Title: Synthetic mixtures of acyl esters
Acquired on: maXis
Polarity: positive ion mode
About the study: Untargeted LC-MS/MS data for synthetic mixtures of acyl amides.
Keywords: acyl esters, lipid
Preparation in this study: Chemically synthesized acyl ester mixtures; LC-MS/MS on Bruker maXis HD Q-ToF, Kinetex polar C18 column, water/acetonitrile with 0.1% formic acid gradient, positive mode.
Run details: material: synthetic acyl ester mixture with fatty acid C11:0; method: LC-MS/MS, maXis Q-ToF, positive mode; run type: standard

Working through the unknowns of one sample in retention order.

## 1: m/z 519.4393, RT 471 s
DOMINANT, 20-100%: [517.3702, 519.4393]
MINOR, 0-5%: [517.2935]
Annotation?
Ion formula probably C31H60NaO4+. Another ion of the same compound would help confirm this.

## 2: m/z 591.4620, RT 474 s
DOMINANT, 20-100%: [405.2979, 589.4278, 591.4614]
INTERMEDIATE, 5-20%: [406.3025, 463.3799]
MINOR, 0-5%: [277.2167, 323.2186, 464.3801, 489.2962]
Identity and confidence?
Ion formula probably C34H64NaO6+. (p = 0.70).
Fragment ions: 277.2167 C18H29O2+; 323.2186 C17H32NaO4+; 405.2979 C23H42NaO4+; 463.3799 C29H51O4+; 591.4614 precursor

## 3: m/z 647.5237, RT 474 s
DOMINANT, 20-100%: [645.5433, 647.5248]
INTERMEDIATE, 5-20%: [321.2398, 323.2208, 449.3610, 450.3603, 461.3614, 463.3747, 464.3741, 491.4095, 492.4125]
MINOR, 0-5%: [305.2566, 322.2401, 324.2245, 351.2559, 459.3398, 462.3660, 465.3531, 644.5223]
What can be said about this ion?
Ion formula probably C38H72NaO6+. This scan alone may not settle the call. (p = 0.76).
Fragment ions: 321.2398 C18H34NaO3+; 323.2208 C19H31O4+; 461.3614 C27H50NaO4+; 463.3747 C27H52NaO4+; 491.4095 C31H55O4+; 647.5248 precursor

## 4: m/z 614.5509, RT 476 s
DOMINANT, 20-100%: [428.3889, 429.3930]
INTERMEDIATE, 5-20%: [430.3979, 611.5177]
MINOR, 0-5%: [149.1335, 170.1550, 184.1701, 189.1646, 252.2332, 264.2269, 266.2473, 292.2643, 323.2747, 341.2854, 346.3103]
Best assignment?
C40H72NO3+; most likely C40H71NO3 as [M+H]+. No structure assigned. (p = 0.76).
Fragment ions: 428.3889 C29H50NO+

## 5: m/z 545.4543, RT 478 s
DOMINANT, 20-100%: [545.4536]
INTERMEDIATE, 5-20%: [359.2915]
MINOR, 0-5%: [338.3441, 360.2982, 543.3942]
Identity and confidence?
Ion formula probably C33H62NaO4+. (p = 0.85).
Fragment ions: 359.2915 C22H40NaO2+; 545.4536 precursor

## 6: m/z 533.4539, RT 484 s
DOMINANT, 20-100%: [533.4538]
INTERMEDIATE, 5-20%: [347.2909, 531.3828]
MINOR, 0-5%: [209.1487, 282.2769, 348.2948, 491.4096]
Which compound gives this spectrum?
C32H62NaO4+; most likely C32H62O4 as [M+Na]+. No structure assigned.

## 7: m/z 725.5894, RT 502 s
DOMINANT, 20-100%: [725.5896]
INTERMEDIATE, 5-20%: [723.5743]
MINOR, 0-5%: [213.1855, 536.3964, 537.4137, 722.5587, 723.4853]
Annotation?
Tentative formulas, best first: C41H82NaO8+ (score 0.09, explains 61%). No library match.

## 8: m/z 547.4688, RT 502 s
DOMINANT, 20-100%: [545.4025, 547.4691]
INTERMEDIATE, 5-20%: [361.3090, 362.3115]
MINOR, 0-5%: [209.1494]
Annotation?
Ion formula C33H64NaO4+; adduct and structure open. Another ion of the same compound would help confirm this.

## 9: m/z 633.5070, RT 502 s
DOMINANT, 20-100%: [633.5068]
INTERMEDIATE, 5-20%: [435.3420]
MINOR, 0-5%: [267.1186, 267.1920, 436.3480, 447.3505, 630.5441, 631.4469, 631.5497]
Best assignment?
Ion formula probably C37H70NaO6+. This scan alone may not settle the call.

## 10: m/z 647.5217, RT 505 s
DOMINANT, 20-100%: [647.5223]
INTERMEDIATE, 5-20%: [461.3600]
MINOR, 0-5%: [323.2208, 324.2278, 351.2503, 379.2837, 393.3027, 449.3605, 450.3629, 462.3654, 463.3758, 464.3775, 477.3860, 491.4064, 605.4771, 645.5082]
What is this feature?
Ion formula probably C38H72NaO6+.
Fragment ions: 323.2208 C19H31O4+; 351.2503 C19H36NaO4+; 379.2837 C23H39O4+; 449.3605 C26H50NaO4+; 461.3600 C27H50NaO4+; 463.3758 C27H52NaO4+; 491.4064 C29H56NaO4+; 605.4771 C35H66NaO6+ (C3H6 lost); 647.5223 precursor

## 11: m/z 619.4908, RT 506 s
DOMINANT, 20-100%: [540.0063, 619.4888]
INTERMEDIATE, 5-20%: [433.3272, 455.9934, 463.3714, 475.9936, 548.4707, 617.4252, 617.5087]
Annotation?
Ion formula probably C36H68NaO6+. This scan alone may not settle the call.

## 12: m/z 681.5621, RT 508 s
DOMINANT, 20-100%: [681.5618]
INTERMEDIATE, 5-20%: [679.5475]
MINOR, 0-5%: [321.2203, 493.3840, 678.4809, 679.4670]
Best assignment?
Tentative formulas, best first: C48H73O2+ (score 0.55, explains 69%). Top candidate: [M+H]+ of C48H72O2. Assuming C48H73O2+: peaks explained: 493.3840 C37H49+, 321.2203 C23H29O+. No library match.

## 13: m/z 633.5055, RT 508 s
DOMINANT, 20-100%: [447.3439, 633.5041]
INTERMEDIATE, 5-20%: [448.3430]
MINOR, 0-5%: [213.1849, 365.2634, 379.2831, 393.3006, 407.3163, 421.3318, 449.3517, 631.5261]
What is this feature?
Ion formula probably C37H70NaO6+.
Fragment ions: 213.1849 C13H25O2+; 393.3006 C24H41O4+; 407.3163 C25H43O4+; 421.3318 C26H45O4+; 447.3439 C26H48NaO4+; 633.5041 precursor

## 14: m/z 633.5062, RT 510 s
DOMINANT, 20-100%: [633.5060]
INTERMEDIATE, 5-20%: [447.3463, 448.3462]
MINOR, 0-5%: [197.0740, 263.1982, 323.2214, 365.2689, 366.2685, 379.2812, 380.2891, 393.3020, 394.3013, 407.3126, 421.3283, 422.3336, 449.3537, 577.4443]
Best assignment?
Ion formula probably C37H70NaO6+.
Fragment ions: 263.1982 C15H28NaO2+; 365.2689 C22H37O4+; 379.2812 C21H40NaO4+; 407.3126 C23H44NaO4+; 421.3283 C24H46NaO4+; 447.3463 C26H48NaO4+; 633.5060 precursor

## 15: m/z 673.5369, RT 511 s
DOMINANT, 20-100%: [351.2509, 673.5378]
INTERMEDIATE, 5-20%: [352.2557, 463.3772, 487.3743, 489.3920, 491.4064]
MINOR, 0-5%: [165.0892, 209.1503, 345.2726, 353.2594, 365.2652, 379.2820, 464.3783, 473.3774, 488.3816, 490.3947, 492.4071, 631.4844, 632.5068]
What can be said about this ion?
Ion formula probably C40H74NaO6+. This scan alone may not settle the call. (p = 0.62).
Fragment ions: 165.0892 C8H14NaO2+; 209.1503 C11H22NaO2+; 351.2509 C19H36NaO4+; 365.2652 C20H38NaO4+; 379.2820 C21H40NaO4+; 487.3743 C29H52NaO4+; 491.4064 C29H56NaO4+; 673.5378 precursor

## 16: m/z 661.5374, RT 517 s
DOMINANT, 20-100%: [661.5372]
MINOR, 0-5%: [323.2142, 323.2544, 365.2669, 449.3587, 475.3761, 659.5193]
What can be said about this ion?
C39H74NaO6+; most likely C39H74O6 as [M+Na]+. No structure assigned. (p = 0.70).
Fragment ions: 365.2669 C20H38NaO4+; 449.3587 C26H50NaO4+; 475.3761 C28H52NaO4+; 661.5372 precursor
